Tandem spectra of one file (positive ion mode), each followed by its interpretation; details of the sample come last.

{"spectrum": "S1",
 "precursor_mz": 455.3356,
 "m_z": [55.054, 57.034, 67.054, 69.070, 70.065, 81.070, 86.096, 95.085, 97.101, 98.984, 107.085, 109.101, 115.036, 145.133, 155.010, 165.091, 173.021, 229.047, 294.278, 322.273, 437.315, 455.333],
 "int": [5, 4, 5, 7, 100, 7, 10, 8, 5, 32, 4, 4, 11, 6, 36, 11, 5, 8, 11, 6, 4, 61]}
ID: Small ions: 95.085 C7H11+, 86.096 C5H12N+, 70.065 C4H8N+. Commonly read as 70.065 (proline immonium), though other structures fit. RT = 510 s

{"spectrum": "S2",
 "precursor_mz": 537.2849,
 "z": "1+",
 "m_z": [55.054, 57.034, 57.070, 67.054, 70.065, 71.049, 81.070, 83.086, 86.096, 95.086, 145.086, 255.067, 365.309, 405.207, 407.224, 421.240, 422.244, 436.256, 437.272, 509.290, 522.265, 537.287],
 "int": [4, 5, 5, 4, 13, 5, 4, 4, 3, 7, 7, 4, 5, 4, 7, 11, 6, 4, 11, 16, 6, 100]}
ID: Best ion formula, uncertain: C33H37N4O3+. This scan alone may not settle the call. RT = 510 s.
Ranked candidates for C33H36N4O3 [M+H]+: 13% C=Cc1c(C)c2cc3nc(c(C)c4nc(cc5[nH]c(cc1[nH]2)c(C)c5CC)C(C)=C4)C(CCC(=O)OC=O)C3C | 7% C=Cc1c2[nH]c(c1C)C=C1NC(=C3CC(=O)OC(=O)c4c3[nH]c(c4C)C=c3[nH]c(c(C)c3CC)=C2)C(CC)C1C | 80% other

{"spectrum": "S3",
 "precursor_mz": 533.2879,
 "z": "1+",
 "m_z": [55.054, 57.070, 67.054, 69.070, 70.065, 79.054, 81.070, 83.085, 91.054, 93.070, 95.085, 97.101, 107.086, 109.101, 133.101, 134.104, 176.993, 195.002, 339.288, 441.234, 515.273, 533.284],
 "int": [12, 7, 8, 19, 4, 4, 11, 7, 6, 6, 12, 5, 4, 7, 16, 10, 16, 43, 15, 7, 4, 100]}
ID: Small ions: 133.101 C10H13+, 69.070 C5H9+, 55.054 C4H7+. RT = 509 s

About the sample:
Source: Mus musculus
Acquired on: Q Exactive
This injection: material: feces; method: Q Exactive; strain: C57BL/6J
Study: Hyperglycemic Gut Antibiotic Resilience
